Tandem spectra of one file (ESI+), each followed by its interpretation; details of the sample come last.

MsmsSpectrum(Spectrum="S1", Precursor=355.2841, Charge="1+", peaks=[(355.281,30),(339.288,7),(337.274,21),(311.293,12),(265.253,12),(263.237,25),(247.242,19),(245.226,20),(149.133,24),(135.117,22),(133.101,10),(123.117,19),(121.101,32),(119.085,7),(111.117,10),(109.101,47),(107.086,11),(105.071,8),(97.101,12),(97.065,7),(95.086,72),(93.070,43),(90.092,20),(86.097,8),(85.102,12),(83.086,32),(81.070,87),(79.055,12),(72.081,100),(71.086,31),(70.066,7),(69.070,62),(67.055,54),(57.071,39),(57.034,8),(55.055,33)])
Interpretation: Ion formula C21H39O4+; adduct and structure open. Likely class: Fatty Acyls. RT 0.4 min.
Fragment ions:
- 355.281 = C21H39O4+ (precursor)
- 337.274 = C21H37O3+ loss of H2O
- 265.253 = C18H33O+ loss of C3H6O3
- 263.237 = C18H31O+ loss of C3H8O3
- 247.242 = C18H31+
- 245.226 = C18H29+
- 149.133 = C11H17+
- 135.117 = C10H15+
- 133.101 = C10H13+
- 123.117 = C9H15+
- 121.101 = C9H13+
- 119.085 = C9H11+
- 111.117 = C8H15+
- 109.101 = C8H13+
- 107.086 = C8H11+
- 105.071 = C8H9+
- 97.101 = C7H13+
- 97.065 = C6H9O+
- 95.086 = C7H11+
- 93.070 = C7H9+
- 85.102 = C6H13+
- 83.086 = C6H11+
- 81.070 = C6H9+
- 79.055 = C6H7+
- 71.086 = C5H11+
- 69.070 = C5H9+
- 67.055 = C5H7+
- 57.071 = C4H9+
- 57.034 = C3H5O+
- 55.055 = C4H7+

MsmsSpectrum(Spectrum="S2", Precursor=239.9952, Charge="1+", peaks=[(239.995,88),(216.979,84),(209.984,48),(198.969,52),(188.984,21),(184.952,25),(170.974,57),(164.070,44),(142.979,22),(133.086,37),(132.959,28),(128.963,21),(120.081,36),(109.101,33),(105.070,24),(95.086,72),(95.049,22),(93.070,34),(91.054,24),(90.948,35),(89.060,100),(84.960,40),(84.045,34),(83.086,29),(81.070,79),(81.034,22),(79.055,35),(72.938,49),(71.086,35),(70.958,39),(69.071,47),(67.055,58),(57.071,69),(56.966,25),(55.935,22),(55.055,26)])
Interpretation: Reads as inorganic or metal-containing ion. RT 0.3 min.

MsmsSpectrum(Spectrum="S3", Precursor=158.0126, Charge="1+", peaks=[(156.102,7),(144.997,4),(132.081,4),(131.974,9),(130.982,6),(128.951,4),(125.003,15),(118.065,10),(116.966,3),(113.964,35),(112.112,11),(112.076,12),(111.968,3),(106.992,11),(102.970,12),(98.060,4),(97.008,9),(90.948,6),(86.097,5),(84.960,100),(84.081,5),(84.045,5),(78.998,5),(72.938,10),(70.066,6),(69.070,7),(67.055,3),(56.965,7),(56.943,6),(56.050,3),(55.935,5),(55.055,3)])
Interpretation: No confident match or formula. RT 0.3 min.

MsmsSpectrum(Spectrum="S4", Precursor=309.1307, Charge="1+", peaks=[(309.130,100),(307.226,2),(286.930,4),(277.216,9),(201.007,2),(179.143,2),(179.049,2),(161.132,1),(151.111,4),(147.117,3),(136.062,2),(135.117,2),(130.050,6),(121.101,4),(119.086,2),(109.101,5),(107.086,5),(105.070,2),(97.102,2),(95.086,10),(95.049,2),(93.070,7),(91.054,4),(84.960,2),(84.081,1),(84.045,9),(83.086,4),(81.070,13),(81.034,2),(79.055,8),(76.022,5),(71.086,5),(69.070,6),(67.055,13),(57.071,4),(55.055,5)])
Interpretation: Tentative composition C12H17N6O4+. Another ion of the same compound would help confirm this. RT 0.3 min.
Fragment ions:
- 309.130 = C12H17N6O4+ (precursor)
- 130.050 = C5H8NO3+
- 109.101 = C8H13+
- 107.086 = C8H11+
- 105.070 = C8H9+
- 97.102 = C7H13+
- 95.086 = C7H11+
- 95.049 = C6H7O+
- 93.070 = C7H9+
- 91.054 = C7H7+
- 84.081 = C5H10N+
- 84.045 = C4H6NO+
- 83.086 = C6H11+
- 81.070 = C6H9+
- 81.034 = C5H5O+
- 79.055 = C6H7+
- 71.086 = C5H11+
- 69.070 = C5H9+
- 67.055 = C5H7+
- 57.071 = C4H9+
- 55.055 = C4H7+

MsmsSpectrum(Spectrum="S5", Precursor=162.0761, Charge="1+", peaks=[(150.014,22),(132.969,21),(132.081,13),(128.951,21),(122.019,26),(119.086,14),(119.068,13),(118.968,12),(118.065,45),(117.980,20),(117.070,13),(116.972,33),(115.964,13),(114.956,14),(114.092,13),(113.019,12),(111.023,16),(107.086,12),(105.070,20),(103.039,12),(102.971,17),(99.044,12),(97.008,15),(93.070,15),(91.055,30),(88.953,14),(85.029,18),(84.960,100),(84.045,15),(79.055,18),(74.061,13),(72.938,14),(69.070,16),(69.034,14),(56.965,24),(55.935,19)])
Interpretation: Tentative composition C6H12NO4+. Another ion of the same compound would help confirm this. Some main peaks are unassigned, so the spectrum may be mixed. RT 0.3 min.

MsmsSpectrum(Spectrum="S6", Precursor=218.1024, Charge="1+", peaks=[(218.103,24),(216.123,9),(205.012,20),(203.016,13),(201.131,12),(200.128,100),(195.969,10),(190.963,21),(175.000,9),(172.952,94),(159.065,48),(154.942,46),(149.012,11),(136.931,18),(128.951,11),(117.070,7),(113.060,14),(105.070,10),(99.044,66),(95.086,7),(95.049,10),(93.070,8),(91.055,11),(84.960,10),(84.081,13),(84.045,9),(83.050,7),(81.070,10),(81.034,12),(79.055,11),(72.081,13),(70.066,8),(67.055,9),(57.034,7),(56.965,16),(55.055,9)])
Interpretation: Tentative composition C9H16NO5+. Another ion of the same compound would help confirm this. Some main peaks are unassigned, so the spectrum may be mixed. RT 0.3 min.

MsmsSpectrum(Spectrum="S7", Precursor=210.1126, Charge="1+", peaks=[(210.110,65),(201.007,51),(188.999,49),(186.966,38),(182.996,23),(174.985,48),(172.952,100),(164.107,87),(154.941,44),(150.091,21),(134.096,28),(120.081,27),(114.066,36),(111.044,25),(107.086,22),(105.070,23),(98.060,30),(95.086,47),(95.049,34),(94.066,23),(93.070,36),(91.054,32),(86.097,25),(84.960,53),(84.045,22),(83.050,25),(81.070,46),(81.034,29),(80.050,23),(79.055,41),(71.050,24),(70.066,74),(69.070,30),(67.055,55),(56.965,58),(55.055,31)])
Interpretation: Mass differences fit CH2O2 to 164.107, C2H4O2 to 150.091, C5H7NO3 to 81.070. Fragments with one fitting formula: 134.096 C9H12N+, 120.081 C8H10N+, 111.044 C6H7O2+, 107.086 C8H11+, 105.070 C8H9+, 98.060 C5H8NO+, 95.086 C7H11+, 95.049 C6H7O+, 94.066 C6H8N+, 93.070 C7H9+, 91.054 C7H7+, 86.097 C5H12N+, 84.045 C4H6NO+, 83.050 C5H7O+, 81.070 C6H9+, 81.034 C5H5O+, 80.050 C5H6N+, 79.055 C6H7+, 71.050 C4H7O+, 70.066 C4H8N+, 69.070 C5H9+, 67.055 C5H7+, 55.055 C4H7+. RT 0.3 min.

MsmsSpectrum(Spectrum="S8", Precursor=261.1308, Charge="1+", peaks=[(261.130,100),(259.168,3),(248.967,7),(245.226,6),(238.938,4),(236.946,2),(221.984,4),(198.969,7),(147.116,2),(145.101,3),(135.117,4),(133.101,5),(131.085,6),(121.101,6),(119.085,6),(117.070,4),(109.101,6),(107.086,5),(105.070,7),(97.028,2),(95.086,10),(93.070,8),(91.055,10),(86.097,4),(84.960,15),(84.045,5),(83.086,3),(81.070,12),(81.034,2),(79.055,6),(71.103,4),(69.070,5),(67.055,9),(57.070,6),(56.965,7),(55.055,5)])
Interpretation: Fragments with one fitting formula: 145.101 C11H13+, 135.117 C10H15+, 133.101 C10H13+, 131.085 C10H11+, 121.101 C9H13+, 119.085 C9H11+, 117.070 C9H9+, 109.101 C8H13+, 107.086 C8H11+, 105.070 C8H9+, 95.086 C7H11+, 93.070 C7H9+, 91.055 C7H7+, 86.097 C5H12N+, 84.045 C4H6NO+, 83.086 C6H11+, 81.070 C6H9+, 81.034 C5H5O+, 79.055 C6H7+, 69.070 C5H9+, 67.055 C5H7+, 57.070 C4H9+, 55.055 C4H7+. RT 0.3 min.

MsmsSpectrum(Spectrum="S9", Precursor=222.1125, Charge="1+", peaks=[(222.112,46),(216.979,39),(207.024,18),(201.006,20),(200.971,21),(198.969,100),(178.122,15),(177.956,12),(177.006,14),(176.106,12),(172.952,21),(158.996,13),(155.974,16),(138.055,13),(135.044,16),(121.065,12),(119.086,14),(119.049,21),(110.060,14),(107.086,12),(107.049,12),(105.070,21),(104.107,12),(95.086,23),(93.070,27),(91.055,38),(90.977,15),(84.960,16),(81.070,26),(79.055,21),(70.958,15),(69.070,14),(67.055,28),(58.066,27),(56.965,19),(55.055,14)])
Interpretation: Ion formula C12H16NO3+; adduct and structure open. This scan alone may not settle the call. RT 0.3 min.
Fragment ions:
- 222.112 = C12H16NO3+ (precursor)
- 178.122 = C11H16NO+ loss of CO2
- 176.106 = C11H14NO+ loss of CH2O2
- 138.055 = C7H8NO2+ loss of C5H8O
- 135.044 = C8H7O2+ loss of C4H9NO
- 121.065 = C8H9O+
- 119.086 = C9H11+
- 119.049 = C8H7O+
- 110.060 = C6H8NO+
- 107.086 = C8H11+
- 107.049 = C7H7O+
- 105.070 = C8H9+
- 95.086 = C7H11+
- 93.070 = C7H9+
- 91.055 = C7H7+
- 81.070 = C6H9+
- 79.055 = C6H7+
- 69.070 = C5H9+
- 67.055 = C5H7+
- 58.066 = C3H8N+
- 55.055 = C4H7+

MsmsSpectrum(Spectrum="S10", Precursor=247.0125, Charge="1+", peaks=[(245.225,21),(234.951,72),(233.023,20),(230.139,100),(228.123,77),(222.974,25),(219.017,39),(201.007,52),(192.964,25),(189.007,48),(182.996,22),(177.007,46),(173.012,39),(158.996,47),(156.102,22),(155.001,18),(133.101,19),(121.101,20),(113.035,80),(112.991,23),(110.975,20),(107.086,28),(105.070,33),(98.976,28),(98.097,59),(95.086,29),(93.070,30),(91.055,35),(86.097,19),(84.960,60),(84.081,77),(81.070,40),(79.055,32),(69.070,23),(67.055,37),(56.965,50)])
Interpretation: Mass differences fit CO to 219.017, CH2O2 to 201.007, C2H2O3 to 173.012, C6H10O5 to 84.960. Fragments with one fitting formula: 113.035 C4H5N2O2+, 67.055 C5H7+. RT 0.3 min.

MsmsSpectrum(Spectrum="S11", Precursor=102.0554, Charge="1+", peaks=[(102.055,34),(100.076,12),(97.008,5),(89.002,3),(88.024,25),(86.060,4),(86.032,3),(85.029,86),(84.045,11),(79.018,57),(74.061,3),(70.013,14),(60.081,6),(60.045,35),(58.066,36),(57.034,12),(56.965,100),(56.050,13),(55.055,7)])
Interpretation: Tentative composition C4H8NO2+. RT 0.3 min.

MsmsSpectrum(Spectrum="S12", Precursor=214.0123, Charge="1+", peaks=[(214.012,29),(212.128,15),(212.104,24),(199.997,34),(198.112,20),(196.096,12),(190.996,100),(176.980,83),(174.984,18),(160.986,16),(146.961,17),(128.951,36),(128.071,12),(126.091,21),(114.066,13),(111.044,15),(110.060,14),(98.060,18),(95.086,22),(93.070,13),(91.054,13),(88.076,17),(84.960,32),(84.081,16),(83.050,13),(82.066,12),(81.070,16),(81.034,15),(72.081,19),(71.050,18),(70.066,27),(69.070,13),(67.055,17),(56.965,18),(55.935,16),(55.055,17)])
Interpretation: Reads as inorganic or metal-containing ion. This scan alone may not settle the call. RT 0.3 min.

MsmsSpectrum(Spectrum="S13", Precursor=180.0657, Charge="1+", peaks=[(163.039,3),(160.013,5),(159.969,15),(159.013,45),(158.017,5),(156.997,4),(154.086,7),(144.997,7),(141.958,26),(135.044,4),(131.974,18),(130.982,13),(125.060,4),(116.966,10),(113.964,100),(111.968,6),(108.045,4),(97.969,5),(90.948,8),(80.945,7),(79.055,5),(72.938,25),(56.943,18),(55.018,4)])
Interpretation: Tentative composition C9H10NO3+. This scan alone may not settle the call. Some main peaks are unassigned, so the spectrum may be mixed. RT 0.3 min.

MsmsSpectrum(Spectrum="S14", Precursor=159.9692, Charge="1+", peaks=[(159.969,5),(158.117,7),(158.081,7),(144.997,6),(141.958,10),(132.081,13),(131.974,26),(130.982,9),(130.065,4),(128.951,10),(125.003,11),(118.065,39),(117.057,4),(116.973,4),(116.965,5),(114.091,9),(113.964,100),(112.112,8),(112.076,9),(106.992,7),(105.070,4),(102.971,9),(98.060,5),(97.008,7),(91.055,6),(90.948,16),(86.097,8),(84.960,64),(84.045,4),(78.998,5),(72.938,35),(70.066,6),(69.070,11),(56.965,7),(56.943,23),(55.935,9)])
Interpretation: Reads as iron adduct ion (FeC3H6NO3+). RT 0.3 min.

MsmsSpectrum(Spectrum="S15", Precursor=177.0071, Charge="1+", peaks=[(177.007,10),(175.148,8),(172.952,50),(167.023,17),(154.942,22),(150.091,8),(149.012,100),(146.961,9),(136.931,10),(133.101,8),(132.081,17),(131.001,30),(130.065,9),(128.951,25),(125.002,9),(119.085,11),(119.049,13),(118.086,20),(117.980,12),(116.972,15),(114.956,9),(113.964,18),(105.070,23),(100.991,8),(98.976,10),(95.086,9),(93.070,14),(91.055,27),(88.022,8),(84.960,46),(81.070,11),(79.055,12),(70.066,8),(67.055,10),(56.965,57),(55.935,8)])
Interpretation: Reads as iron adduct ion (FeC2H9N4O2+). RT 0.3 min.

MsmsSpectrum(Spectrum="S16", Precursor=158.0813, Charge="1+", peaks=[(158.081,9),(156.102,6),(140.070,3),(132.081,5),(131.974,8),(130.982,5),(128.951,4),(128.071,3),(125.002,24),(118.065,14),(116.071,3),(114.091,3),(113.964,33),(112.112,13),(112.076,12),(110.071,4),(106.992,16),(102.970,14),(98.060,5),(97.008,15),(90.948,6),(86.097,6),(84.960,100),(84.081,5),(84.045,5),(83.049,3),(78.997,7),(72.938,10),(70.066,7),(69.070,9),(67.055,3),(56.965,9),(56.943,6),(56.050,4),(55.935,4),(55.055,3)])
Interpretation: C7H12NO3+; most likely C7H11NO3 as [M+H]+. No structure assigned. Some main peaks are unassigned, so the spectrum may be mixed. RT 0.3 min.

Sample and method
Mass spectrometer: Q Exactive Plus
Study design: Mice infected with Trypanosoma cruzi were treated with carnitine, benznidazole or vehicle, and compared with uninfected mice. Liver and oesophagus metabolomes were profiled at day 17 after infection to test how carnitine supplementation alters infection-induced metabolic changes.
Run type: blank
Method: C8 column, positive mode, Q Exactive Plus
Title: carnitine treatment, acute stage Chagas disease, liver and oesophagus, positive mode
